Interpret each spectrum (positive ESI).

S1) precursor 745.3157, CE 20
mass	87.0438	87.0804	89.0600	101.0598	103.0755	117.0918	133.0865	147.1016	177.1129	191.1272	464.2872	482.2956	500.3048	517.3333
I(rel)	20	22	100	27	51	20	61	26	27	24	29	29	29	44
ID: By mass alone: 89.0600 C4H9O2+, 87.0438 C4H7O2+. Possible markers: 89.0600 (polyethylene glycol unit). Formula: undetermined. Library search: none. The spectrum may be mixed. Eluted at 3.5 min.

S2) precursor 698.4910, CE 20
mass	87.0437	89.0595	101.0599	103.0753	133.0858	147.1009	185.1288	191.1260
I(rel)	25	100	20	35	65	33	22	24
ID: By mass alone: 89.0595 C4H9O2+, 87.0437 C4H7O2+. Possible markers: 89.0595 (polyethylene glycol unit). Formula: undetermined. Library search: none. The spectrum may be mixed. Eluted at 3.5 min.

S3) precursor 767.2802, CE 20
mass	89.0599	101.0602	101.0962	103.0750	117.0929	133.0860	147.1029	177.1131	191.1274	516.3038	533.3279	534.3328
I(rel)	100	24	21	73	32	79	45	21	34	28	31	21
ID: By mass alone: 117.0929 C6H13O2+, 89.0599 C4H9O2+. Possible markers: 89.0599 (polyethylene glycol unit). Formula: undetermined. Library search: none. The spectrum may be mixed. Eluted at 3.5 min.

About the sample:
Organism or sample type: Homo sapiens
Mass spectrometer: Bruker Impact II QqTOF
Clinical group: decompensated NAFLD-related cirrhosis
Method: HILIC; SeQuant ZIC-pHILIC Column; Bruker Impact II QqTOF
Material: serum
This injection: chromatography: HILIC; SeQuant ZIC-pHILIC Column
Title: Cirrhosis-related metabolomics study
Repository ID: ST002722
